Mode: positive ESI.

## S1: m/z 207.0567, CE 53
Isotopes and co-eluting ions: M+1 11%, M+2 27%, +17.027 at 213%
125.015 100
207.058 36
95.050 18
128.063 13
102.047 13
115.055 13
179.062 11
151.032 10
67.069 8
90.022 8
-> The ion is C12H12ClO+. A better scan would help confirm this. Confidence 0.97. RT = 22.4 min.
Peak assignments: m/z 207.058 precursor | m/z 179.062 C11H12Cl+ (CO lost) | m/z 151.032 C9H8Cl+ (C3H4O lost) | m/z 128.063 C10H8+• | m/z 125.015 C7H6Cl+ (C5H6O lost) | m/z 115.055 C9H7+ (C3H5ClO lost) | m/z 102.047 C8H6+• | m/z 95.050 C6H7O+
Candidates for C12H13ClO2 [M+H-H2O]+, with the chance of each: 2-(2-chlorophenyl)-2-hydroxycyclohexan-1-one, O=C1CCCCC1(O)c1ccccc1Cl, p=14% | other, p=86%

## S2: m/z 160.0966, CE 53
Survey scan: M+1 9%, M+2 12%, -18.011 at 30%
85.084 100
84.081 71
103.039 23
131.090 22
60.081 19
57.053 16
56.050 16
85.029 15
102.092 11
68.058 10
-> Tentative composition C7H14NO3+. Confidence 0.80. RT = 16.4 min.
Peak assignments: m/z 103.039 C4H7O3+ (C3H7N lost) | m/z 102.092 C5H12NO+ (C2H2O2 lost) | m/z 85.029 C4H5O2+ (C3H9NO lost) | m/z 84.081 C5H10N+ (C2H4O3 lost) | m/z 60.081 C3H10N+ | m/z 56.050 C3H6N+

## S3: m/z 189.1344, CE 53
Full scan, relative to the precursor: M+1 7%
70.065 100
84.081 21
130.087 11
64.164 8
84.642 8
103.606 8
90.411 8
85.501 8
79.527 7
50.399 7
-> C7H17N4O2+; most likely C7H16N4O2 as [M+H]+. No structure assigned. Confidence 0.97. RT = 18.0 min.
Peak assignments: m/z 130.087 C6H12NO2+ (CH5N3 lost) | m/z 84.081 C5H10N+ | m/z 70.065 C4H8N+
Candidates for C7H16N4O2 [M+H]+, with the chance of each: Arginine methyl ester, COC(=O)C(N)CCCN=C(N)N, p=22% | other, p=78%

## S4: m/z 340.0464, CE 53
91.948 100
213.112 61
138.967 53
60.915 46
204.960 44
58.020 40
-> Reads as inorganic or metal-containing ion. Confidence 0.65. RT = 9.8 min

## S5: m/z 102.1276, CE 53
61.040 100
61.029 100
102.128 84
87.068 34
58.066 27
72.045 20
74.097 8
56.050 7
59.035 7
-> The ion is C6H16N+. Some main peaks are unassigned, so the spectrum may be mixed. The spectrum may be mixed. RT = 22.8 min

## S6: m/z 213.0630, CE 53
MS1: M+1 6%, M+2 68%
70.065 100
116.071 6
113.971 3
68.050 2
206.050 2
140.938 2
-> C7H14KN2O3+; most likely C7H14N2O3 as [M+K]+. No structure assigned. Another ion of the same compound would help confirm this. Confidence 0.88. RT = 11.3 min.
Peak assignments: m/z 116.071 C5H10NO2+ (C2H4KNO lost) | m/z 70.065 C4H8N+

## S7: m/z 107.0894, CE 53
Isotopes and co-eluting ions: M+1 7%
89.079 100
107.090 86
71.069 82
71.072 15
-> The ion is C4H12NO2+. The selected precursor is its M+1 isotope peak. RT = 10.4 min

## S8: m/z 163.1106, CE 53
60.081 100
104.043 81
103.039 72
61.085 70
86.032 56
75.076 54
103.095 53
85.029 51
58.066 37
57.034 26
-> No formula scored well. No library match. The spectrum may be mixed. RT = 11.1 min

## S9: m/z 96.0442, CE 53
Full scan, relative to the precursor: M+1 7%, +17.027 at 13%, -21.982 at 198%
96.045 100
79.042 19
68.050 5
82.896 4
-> C5H6NO+; most likely C5H5NO as [M+H]+. No structure assigned. Confidence 0.77. RT = 22.4 min.
Peak assignments: m/z 96.045 precursor | m/z 79.042 C5H5N+• | m/z 68.050 C4H6N+ (CO lost)
Candidates for C5H5NO [M+H]+, with the chance of each: Pyridine-N-oxide, [O-][n+]1ccccc1, p=37% | [O-]C1C=CC=[N+]=C1, p=5% | 3H-pyrrole-5-carbaldehyde, O=CC1=CCC=N1, p=4% | other, p=54%

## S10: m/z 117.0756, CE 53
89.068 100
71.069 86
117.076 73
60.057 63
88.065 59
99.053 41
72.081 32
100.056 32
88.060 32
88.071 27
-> No formula scored well. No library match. RT = 16.2 min

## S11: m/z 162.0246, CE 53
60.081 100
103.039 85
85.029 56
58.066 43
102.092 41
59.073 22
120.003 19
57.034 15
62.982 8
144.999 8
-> No formula scored well. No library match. The spectrum may be mixed. RT = 11.7 min

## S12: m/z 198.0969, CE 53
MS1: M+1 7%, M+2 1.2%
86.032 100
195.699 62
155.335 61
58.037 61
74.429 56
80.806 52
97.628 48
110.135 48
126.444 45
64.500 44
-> Tentative composition C6H16NO6+. Some main peaks are unassigned, so the spectrum may be mixed. RT = 9.5 min

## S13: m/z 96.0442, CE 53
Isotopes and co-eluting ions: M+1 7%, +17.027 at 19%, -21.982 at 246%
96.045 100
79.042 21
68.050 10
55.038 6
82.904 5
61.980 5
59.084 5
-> C5H6NO+; most likely C5H5NO as [M+H]+. No structure assigned. A better scan would help confirm this. Confidence 0.76. RT = 18.9 min.
Peak assignments: m/z 96.045 precursor | m/z 79.042 C5H5N+• | m/z 68.050 C4H6N+ (CO lost)
Candidates for C5H5NO [M+H]+, with the chance of each: Pyridine-N-oxide, [O-][n+]1ccccc1, p=45% | N-cyclopenta-2,4-dien-1-ylidenehydroxylamine, ON=C1C=CC=C1, p=28% | other, p=27%

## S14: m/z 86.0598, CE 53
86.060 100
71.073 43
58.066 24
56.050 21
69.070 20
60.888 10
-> C4H8NO+; most likely C4H7NO as [M+H]+. No structure assigned. The spectrum may be mixed. RT = 13.4 min

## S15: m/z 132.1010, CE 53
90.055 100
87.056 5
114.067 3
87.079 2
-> Neutral losses: C3H6 to 90.055. No formula scored well. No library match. The spectrum may be mixed. RT = 11.4 min

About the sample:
Source: Rattus norvegicus
Mass spectrometer: Thermo Q Exactive Orbitrap
Study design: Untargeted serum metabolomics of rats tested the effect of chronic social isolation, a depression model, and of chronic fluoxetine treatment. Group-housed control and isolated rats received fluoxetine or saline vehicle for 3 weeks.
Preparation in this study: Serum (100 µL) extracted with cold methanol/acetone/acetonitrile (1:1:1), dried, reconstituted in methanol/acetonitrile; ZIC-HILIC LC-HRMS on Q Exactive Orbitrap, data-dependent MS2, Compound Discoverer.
Sample metadata: material: serum; health: chronic social isolation (depression model); dose: 15 mg/kg/day; treatment: fluoxetine; time: 3 weeks treatment
Study: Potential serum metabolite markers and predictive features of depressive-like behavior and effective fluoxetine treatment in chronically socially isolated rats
